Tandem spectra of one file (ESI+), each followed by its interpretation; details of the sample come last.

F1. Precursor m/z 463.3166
463.3181:999[precursor] 418.2946:220[C25H40NO4+ (CH3NO lost)] 86.0966:97[C5H12N+] 84.0807:95[C5H10N+] 120.0809:62[C8H10N+] 334.2389:59[C20H32NO3+] 440.7199:59 84.0443:44[C4H6NO+] 129.1034:37 302.8073:34
Call: Best ion formula, uncertain: C26H43N2O5+. A better scan would help confirm this. Confidence 0.73. The spectrum may be mixed. Retention time: 513 s. Collision energy 32.

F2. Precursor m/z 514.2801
514.2808:999[precursor] 398.1961:51[C23H28NO5+] 496.2858:50 272.1281:50[C16H18NO3+] 468.2764:32[C28H38NO5+ (CH2O2 lost)] 108.0807:29[C7H10N+] 81.0701:22[C6H9+] 123.0435:18[C7H7O2+] 72.0808:17[C4H10N+] 86.0963:15[C5H12N+]
Call: Best ion formula, uncertain: C29H40NO7+. A better scan would help confirm this. Confidence 0.79. Retention time: 513 s. Collision energy 32.

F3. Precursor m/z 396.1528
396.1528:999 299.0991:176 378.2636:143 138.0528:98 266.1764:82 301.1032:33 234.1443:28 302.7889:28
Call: Ion formula C19H23N3NaO5+; adduct and structure open. A better scan would help confirm this. Retention time: 513 s. Collision energy 32.

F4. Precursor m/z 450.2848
450.2854:999[precursor] 72.0809:575[C4H10N+] 403.2286:354 334.2009:249[C19H28NO4+] 274.1866:122 432.2767:118 256.1305:111[C13H20O5+•] 398.6998:94 81.0700:85[C6H9+] 287.1348:72
Call: Best ion formula, uncertain: C25H40NO6+. A better scan would help confirm this. Confidence 0.82. The spectrum may be mixed. Retention time: 514 s. Collision energy 32.

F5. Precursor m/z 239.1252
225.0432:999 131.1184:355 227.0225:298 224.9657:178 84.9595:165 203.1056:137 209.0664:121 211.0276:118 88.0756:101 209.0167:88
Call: Likely siloxane background ion. Confidence 0.95. The spectrum may be mixed. Retention time: 514 s. Collision energy 32.

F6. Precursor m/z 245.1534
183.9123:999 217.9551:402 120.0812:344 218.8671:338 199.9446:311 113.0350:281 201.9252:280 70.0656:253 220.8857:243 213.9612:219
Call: Fragments with one fitting formula: 70.0656 C4H8N+. The spectrum may be mixed. Retention time: 514 s. Collision energy 32.

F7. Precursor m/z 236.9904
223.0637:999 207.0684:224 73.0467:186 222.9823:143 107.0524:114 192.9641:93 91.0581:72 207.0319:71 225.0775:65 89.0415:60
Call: Likely siloxane background ion. Confidence 0.95. The spectrum may be mixed. Retention time: 514 s. Collision energy 32.

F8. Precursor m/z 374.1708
116.0705:999[C5H10NO2+] 120.0804:241[C8H10N+] 231.1118:221 70.0653:217[C4H8N+] 86.0961:63[C5H12N+] 264.1405:60 302.7649:56 237.7962:52
Call: Tentatively O=C1CCC(C(=O)NC(Cc2ccccc2)C(=O)N2CCCC2C(=O)O)N1 or a related isomer (C19H23N3O5, [M+H]+). Confidence 0.61. Retention time: 515 s. Collision energy 32.
Structure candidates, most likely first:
O=C1CCC(C(=O)NC(Cc2ccccc2)C(=O)N2CCCC2C(=O)O)N1 as [M+H]+ 61%
Glu-Phe-Pro, NC(CCC(=O)O)C(=O)NC(Cc1ccccc1)C(=O)N1CCCC1C(=O)O as [M+H-H2O]+ 8%
something else 31%

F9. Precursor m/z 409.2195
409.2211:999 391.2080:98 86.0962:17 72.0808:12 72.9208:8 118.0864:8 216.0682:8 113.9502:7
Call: Fragments with one fitting formula: 118.0864 C5H12NO2+, 86.0962 C5H12N+, 72.0808 C4H10N+. Candidate ion formulas, none certain: C17H33N2O9+ (score 0.21, explains 81%). Retention time: 515 s. Collision energy 32.

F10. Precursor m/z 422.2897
422.2879:999[precursor] 70.0653:675[C4H8N+] 317.2098:139 404.2820:76 299.1964:50 81.0694:44[C6H9+] 376.2930:42 217.1694:39 152.1072:36[C9H14NO+]
Call: Ion formula C24H40NO5+; adduct and structure open. A better scan would help confirm this. Confidence 0.97. Retention time: 515 s. Collision energy 32.

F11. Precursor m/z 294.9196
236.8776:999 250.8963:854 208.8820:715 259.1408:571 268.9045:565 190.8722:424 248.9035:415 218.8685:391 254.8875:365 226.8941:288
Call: Likely inorganic or metal-containing ion. Confidence 0.80. The spectrum may be mixed. Retention time: 515 s. Collision energy 32.

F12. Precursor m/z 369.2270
315.1931:999 159.0767:765 333.2004:758 297.1822:707 131.0856:646[C10H11+] 147.1169:522[C11H15+] 81.0696:478[C6H9+] 95.0851:476[C7H11+] 133.1018:474[C10H13+] 187.1114:468[C13H15O+]
Call: Ion C20H33O6+, likely [M+H]+ of C20H32O6; structure open. Confidence 0.71. Retention time: 516 s. Collision energy 32.

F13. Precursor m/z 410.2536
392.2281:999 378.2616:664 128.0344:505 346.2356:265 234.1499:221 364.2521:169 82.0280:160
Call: Best ion formula, uncertain: C22H36NO6+. A better scan would help confirm this. Retention time: 516 s. Collision energy 32.

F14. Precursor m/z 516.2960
516.2935:999[precursor] 400.2136:137[C23H30NO5+] 498.2874:91 354.2060:57[C22H28NO3+] 70.0652:53[C4H8N+] 84.0809:47[C5H10N+] 129.1021:45 81.0696:41[C6H9+] 470.2861:34 452.2757:33[C25H40O7+•]
Call: Ion C29H42NO7+, likely [M+H]+ of C29H41NO7; structure open. A better scan would help confirm this. Confidence 0.73. Retention time: 516 s. Collision energy 32.

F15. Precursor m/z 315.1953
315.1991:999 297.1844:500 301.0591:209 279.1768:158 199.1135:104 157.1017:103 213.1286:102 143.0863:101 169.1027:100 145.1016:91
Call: Mass differences fit H2O to 297.1844. Fragments with one fitting formula: 157.1017 C12H13+, 145.1016 C11H13+. Retention time: 516 s. Collision energy 32.

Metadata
Species: Homo sapiens
MS platform: Thermo Q Exactive HF-X Orbitrap
Clinical group: normal semen quality
Birth outcome: Not-live birth
Material: seminal plasma
Run details: seminal quality: NSQ
Project: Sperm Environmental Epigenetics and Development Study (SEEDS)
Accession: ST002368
